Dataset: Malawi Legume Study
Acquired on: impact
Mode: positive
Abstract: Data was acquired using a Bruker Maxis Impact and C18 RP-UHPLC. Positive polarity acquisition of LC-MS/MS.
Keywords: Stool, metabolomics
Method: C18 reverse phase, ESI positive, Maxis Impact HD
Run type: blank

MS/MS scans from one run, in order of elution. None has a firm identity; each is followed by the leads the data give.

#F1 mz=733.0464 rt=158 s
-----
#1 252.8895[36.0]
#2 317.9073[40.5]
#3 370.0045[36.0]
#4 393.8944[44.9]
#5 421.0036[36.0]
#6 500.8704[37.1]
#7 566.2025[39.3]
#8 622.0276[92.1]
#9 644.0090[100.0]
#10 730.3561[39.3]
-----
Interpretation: No confident match or formula.

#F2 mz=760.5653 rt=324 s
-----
#1 125.0009[4.7] <C2H6O4P+>
#2 184.0727[100.0]
#3 185.0724[2.6]
#4 758.5678[2.4]
-----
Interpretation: Ion formula probably C40H79N3O8P+.
Possible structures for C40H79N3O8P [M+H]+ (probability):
CCCCCCCCCCCCCCCC(=O)OCC(COP(=O)(O)OCC[N+](C)(C)C)OC(=O)CCCCCCCCCCC1(CCCC)N=N1 0.13
CCCCCCCCCCCCCC(=O)OCC(COP(=O)(O)OCC[N+](C)(C)C)OC(=O)CCCCC1(CCCCCCCCCCCC)N=N1 0.06
CCCCCCCCCCCCCCCC(=O)OCC(COP(=O)(O)OCC[N+](C)(C)C)OC(=O)CCCCC1(CCCCCCCCCC)N=N1 0.05
CCCCCCCCCCCCCC(=O)OCC(COP(=O)(O)OCC[N+](C)(C)C)OC(=O)CCCCCCCCCCCCC1(CCCC)N=N1 0.05
not listed 0.71

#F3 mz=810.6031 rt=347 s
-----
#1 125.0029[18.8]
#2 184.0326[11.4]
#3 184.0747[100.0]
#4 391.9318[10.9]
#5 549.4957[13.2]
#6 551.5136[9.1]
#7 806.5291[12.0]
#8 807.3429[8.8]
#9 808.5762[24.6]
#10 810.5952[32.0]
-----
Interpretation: Likely the lipid PC 38:4 (C46H84NO8P, [M+H]+).

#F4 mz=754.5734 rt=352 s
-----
#1 124.9975[8.5]
#2 184.0748[100.0]
#3 295.2010[5.7]
#4 319.3159[5.8]
#5 361.2731[22.3] <C23H37O3+>
#6 362.2751[5.4]
#7 389.2957[7.3]
#8 392.2987[9.3]
#9 613.5535[7.8] <C41H73O3+>
#10 752.5596[20.3]
-----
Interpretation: Ion formula probably C43H81NO7P+. Likely class: Glycerophospholipids.

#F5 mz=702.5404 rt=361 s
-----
#1 184.0744[100.0]
#2 339.2906[57.1] <C21H39O3+>
#3 340.3105[7.7]
#4 364.2659[14.7] <C25H34NO+>
#5 365.2623[6.2]
#6 462.2844[5.8]
#7 561.5244[21.4] <C37H69O3+>
#8 562.5262[10.1]
#9 644.0074[17.3]
#10 702.5415[31.7] <C39H77NO7P+ (precursor)>
-----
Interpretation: Ion formula probably C39H77NO7P+. Likely class: Glycerophospholipids.

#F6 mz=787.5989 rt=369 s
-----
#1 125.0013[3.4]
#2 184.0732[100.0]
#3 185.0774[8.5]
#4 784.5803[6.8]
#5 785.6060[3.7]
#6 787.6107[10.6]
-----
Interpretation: Ion formula probably C41H85N2NaO8P+. This ion alone may not settle the call.

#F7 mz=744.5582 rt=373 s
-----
#1 123.1230[3.6]
#2 124.0444[4.0]
#3 125.0017[11.1]
#4 184.0730[100.0] <C5H15NO4P+>
#5 185.0748[4.6]
#6 585.0876[3.7]
#7 603.5350[14.2] <C39H71O4+>
#8 604.5374[6.8]
#9 605.5317[5.2]
#10 742.5730[14.7]
-----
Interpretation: Ion formula probably C41H79NO8P+. Likely class: Glycerophospholipids.

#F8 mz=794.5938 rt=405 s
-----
#1 124.9989[4.8] <C2H6O4P+>
#2 184.0734[100.0] <C5H15NO4P+>
#3 185.0786[3.7]
#4 214.0840[11.4] <C6H17NO5P+>
#5 504.3444[3.5]
#6 733.5134[3.2]
#7 790.5905[5.3]
#8 791.5731[3.6]
#9 792.5825[7.0]
#10 794.6005[23.0] <C42H85NO10P+ (precursor)>
-----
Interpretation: Ion C42H85NO10P+, likely [M+H]+ of C42H84NO10P; structure open. Likely class: Glycerophospholipids.

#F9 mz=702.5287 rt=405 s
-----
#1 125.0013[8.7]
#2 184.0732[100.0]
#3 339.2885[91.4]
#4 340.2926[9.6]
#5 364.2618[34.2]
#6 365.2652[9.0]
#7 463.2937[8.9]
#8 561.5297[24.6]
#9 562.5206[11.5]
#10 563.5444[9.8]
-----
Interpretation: No confident match or formula.

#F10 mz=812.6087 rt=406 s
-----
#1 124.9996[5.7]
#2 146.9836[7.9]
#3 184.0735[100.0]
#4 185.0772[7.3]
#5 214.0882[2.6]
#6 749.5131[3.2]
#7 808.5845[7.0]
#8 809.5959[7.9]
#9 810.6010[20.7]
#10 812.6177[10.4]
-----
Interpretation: Likely the lipid PC 38:4 (C46H84NO8P, [M+H]+). What was isolated is the M+2 isotope of that ion.

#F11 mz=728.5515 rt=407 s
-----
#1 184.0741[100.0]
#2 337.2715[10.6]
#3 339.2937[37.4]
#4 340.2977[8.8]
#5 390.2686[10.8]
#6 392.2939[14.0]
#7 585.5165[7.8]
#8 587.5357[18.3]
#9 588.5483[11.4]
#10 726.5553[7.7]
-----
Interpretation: Losses from the precursor: C2H8NO4P to 587.5357.

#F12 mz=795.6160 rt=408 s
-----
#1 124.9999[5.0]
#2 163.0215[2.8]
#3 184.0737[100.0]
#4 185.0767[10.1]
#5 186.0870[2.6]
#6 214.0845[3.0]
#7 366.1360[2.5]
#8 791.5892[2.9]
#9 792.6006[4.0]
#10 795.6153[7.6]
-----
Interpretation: Tentatively the lipid PC O-38:5 (C46H84NO7P, [M+H]+). What was isolated is the M+1 isotope of that ion.
